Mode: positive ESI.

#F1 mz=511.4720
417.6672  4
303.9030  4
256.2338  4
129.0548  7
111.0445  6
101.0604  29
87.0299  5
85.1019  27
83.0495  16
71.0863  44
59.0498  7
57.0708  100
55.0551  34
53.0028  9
Best ion formula, uncertain: C32H63O4+. Class: Fatty Acyls. Estimated probability 0.75. RT = 6.1 min.
Fragment ions: 129.0548 = C6H9O3+ | 111.0445 = C6H7O2+ | 101.0604 = C5H9O2+ | 85.1019 = C6H13+ | 83.0495 = C5H7O+ | 71.0863 = C5H11+ | 59.0498 = C3H7O+ | 57.0708 = C4H9+ | 55.0551 = C4H7+ | 53.0028 = C3HO+

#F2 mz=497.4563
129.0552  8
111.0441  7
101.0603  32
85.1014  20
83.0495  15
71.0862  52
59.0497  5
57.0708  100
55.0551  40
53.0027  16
Best ion formula, uncertain: C31H61O4+. Estimated probability 0.81. RT = 6.1 min.
Fragment ions: 129.0552 = C6H9O3+ | 111.0441 = C6H7O2+ | 101.0603 = C5H9O2+ | 85.1014 = C6H13+ | 83.0495 = C5H7O+ | 71.0862 = C5H11+ | 59.0497 = C3H7O+ | 57.0708 = C4H9+ | 55.0551 = C4H7+ | 53.0027 = C3HO+

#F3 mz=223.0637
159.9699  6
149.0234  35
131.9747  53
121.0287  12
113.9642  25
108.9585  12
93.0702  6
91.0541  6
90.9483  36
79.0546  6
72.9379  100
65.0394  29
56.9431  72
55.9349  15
Likely iron adduct ion: FeC8H15N4+. Estimated probability 0.82. RT = 6.1 min

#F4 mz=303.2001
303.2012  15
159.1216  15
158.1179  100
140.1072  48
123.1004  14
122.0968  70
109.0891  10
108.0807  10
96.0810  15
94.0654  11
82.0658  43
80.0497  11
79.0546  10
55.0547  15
C15H28NO5+; most likely C15H27NO5 as [M+H]+. No structure assigned. What was isolated is the M+1 isotope of that ion. Estimated probability 0.72. RT = 6.1 min

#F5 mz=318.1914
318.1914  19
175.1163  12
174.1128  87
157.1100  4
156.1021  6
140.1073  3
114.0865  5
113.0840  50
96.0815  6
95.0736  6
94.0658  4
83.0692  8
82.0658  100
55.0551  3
Tentatively CC(C)C(O)(C(=O)OCC1CC[N+]2([O-])CCC(O)C12)C(C)O or a related isomer (C15H27NO6, [M+H]+). Class: Pyrrolizidines. Estimated probability 0.52. RT = 6.1 min.
Possible structures for C15H27NO6 [M+H]+ (probability): CC(C)C(O)(C(=O)OCC1CC[N+]2([O-])CCC(O)C12)C(C)O 0.31 | CC(C)C(O)(C(=O)OC1CC[N+]2([O-])CCC(CO)C12)C(C)O 0.15 | other 0.54
Fragment ions: 318.1914 = precursor | 174.1128 = C8H16NO3+ | 156.1021 = C8H14NO2+ | 96.0815 = C6H10N+ | 82.0658 = C5H8N+

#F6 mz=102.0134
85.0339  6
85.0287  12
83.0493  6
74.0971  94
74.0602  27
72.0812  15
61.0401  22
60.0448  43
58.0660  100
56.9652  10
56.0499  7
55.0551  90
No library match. Formula: undetermined. RT = 6.1 min

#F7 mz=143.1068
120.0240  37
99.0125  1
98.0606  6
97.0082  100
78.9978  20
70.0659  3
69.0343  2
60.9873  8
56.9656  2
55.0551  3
Best ion formula, uncertain: C8H15O2+. The call may need more than this one scan. Much of the strong signal is not assigned to this ion. RT = 6.1 min

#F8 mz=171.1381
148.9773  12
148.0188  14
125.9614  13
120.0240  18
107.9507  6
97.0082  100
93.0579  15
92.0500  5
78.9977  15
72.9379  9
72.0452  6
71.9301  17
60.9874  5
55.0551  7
C10H19O2+; most likely C10H18O2 as [M+H]+. No structure assigned. Much of the strong signal is not assigned to this ion. RT = 6.1 min

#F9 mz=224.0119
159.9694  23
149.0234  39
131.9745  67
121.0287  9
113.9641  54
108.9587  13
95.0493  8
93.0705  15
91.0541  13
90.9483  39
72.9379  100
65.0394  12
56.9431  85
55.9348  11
Reads as inorganic or metal-containing ion. Estimated probability 0.80. RT = 6.1 min

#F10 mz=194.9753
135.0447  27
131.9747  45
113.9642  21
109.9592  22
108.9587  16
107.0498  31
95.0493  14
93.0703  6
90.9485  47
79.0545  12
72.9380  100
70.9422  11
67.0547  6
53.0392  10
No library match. Formula: undetermined. RT = 6.2 min

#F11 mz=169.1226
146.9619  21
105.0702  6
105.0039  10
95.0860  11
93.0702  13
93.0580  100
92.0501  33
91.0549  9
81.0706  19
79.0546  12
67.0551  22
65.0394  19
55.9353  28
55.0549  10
C10H17O2+; most likely C10H16O2 as [M+H]+. No structure assigned. Much of the strong signal is not assigned to this ion. RT = 6.2 min

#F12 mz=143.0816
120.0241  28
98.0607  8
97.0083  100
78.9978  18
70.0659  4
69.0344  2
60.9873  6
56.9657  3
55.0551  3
Best ion formula, uncertain: C6H11N2O2+. Much of the strong signal is not assigned to this ion. RT = 6.2 min

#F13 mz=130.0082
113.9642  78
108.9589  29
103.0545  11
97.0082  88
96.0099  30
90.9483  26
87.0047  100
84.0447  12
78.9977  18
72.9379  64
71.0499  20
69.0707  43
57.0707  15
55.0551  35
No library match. Formula: undetermined. RT = 6.2 min

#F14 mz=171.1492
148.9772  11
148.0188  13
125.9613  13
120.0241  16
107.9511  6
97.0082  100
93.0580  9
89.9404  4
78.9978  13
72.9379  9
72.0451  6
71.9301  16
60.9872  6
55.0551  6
Best ion formula, uncertain: C9H19N2O+. The call may need more than this one scan. Much of the strong signal is not assigned to this ion. RT = 6.2 min

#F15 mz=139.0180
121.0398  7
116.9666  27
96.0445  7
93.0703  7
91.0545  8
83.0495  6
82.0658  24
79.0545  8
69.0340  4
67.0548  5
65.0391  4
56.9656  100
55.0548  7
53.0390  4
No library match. Formula: undetermined. Low-mass fragments fit 55.0548 C4H7+. RT = 6.2 min

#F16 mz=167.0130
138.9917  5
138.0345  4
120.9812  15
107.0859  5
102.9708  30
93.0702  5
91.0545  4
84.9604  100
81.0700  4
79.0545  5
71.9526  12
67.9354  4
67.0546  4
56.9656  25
Likely calcium adduct ion: CaC5H7N2O2+. Estimated probability 0.75. RT = 6.2 min

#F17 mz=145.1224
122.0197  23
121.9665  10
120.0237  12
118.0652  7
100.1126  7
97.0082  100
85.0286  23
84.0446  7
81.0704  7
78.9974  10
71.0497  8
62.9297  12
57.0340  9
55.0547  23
C8H17O2+; most likely C8H16O2 as [M+H]+. No structure assigned. Much of the strong signal is not assigned to this ion. RT = 6.2 min

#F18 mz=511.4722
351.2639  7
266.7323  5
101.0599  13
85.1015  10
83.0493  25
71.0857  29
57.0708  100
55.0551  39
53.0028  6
Best ion formula, uncertain: C32H63O4+. Estimated probability 0.75. RT = 6.2 min.
Fragment ions: 101.0599 = C5H9O2+ | 85.1015 = C6H13+ | 83.0493 = C5H7O+ | 71.0857 = C5H11+ | 57.0708 = C4H9+ | 55.0551 = C4H7+ | 53.0028 = C3HO+

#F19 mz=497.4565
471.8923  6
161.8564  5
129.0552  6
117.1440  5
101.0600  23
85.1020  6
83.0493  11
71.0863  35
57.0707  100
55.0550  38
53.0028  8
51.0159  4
Best ion formula, uncertain: C31H61O4+. Class: Fatty Acyls. Estimated probability 0.81. RT = 6.2 min.
Fragment ions: 129.0552 = C6H9O3+ | 101.0600 = C5H9O2+ | 85.1020 = C6H13+ | 83.0493 = C5H7O+ | 71.0863 = C5H11+ | 57.0707 = C4H9+ | 55.0550 = C4H7+ | 53.0028 = C3HO+

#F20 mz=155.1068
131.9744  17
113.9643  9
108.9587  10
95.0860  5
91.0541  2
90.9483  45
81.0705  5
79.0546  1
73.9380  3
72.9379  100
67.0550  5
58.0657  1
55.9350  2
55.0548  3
C9H15O2+; most likely C9H14O2 as [M+H]+. No structure assigned. Much of the strong signal is not assigned to this ion. RT = 6.3 min

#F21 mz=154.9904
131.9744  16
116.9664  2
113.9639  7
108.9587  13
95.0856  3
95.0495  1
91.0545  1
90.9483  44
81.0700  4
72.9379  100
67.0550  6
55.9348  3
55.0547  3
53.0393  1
Likely iron adduct ion: FeC4H7N2O+. Estimated probability 0.97. RT = 6.3 min

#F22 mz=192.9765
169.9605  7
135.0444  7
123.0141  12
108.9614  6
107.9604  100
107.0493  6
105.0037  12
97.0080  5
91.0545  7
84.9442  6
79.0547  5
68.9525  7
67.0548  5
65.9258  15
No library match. Formula: undetermined. RT = 6.3 min

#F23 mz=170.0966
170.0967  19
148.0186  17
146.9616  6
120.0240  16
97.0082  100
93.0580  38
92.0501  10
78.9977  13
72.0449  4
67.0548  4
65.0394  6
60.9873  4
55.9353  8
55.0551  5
The ion is C12H12N+. RT = 6.3 min

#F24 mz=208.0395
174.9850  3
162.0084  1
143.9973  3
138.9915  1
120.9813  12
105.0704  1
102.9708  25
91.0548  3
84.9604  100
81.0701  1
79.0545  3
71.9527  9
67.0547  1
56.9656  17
Reads as inorganic or metal-containing ion. Estimated probability 0.80. RT = 6.3 min

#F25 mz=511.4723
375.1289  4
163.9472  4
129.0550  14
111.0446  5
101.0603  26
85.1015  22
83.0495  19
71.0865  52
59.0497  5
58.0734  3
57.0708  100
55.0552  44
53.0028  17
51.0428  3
Best ion formula, uncertain: C32H63O4+. Class: Fatty Acyls. Estimated probability 0.75. RT = 6.3 min.
Fragment ions: 129.0550 = C6H9O3+ | 111.0446 = C6H7O2+ | 101.0603 = C5H9O2+ | 85.1015 = C6H13+ | 83.0495 = C5H7O+ | 71.0865 = C5H11+ | 59.0497 = C3H7O+ | 57.0708 = C4H9+ | 55.0552 = C4H7+ | 53.0028 = C3HO+

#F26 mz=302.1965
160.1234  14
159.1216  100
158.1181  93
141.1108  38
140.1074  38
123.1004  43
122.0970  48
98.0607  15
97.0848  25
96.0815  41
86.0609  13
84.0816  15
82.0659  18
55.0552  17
C15H28NO5+; most likely C15H27NO5 as [M+H]+. No structure assigned. Estimated probability 1.00. RT = 6.3 min.
Possible structures for C15H27NO5 [M+H]+ (probability): Megalanthonine, CC(C)C(O)(C(=O)OCC1CCN2CCC(O)C12)C(C)O 0.06 | Trachelanthine, CC(C)C(O)(C(=O)OCC1CC[N+]2([O-])CCCC12)C(C)O 0.06 | other 0.88
Fragment ions: 158.1181 = C8H16NO2+ | 140.1074 = C8H14NO+ | 122.0970 = C8H12N+ | 98.0607 = C5H8NO+ | 96.0815 = C6H10N+ | 86.0609 = C4H8NO+ | 84.0816 = C5H10N+ | 82.0659 = C5H8N+ | 55.0552 = C4H7+

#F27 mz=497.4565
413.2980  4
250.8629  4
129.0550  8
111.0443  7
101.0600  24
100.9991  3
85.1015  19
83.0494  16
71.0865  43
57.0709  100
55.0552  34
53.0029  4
Best ion formula, uncertain: C31H61O4+. Estimated probability 0.81. RT = 6.3 min.
Fragment ions: 129.0550 = C6H9O3+ | 111.0443 = C6H7O2+ | 101.0600 = C5H9O2+ | 85.1015 = C6H13+ | 83.0494 = C5H7O+ | 71.0865 = C5H11+ | 57.0709 = C4H9+ | 55.0552 = C4H7+

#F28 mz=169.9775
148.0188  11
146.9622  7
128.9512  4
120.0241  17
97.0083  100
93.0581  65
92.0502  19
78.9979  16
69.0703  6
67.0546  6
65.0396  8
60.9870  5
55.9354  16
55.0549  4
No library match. Formula: undetermined. RT = 6.3 min

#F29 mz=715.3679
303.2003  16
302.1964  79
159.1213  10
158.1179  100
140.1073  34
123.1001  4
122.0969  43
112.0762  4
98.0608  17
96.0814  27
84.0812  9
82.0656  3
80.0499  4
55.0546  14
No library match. Formula: undetermined. Low-mass fragments fit 158.1179 C8H16NO2+, 140.1073 C8H14NO+, 122.0969 C8H12N+, 96.0814 C6H10N+, 84.0812 C5H10N+, 55.0546 C4H7+. RT = 6.3 min

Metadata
Instrument: Thermo-Fisher Q-Orbitrap MS/MS
Preparation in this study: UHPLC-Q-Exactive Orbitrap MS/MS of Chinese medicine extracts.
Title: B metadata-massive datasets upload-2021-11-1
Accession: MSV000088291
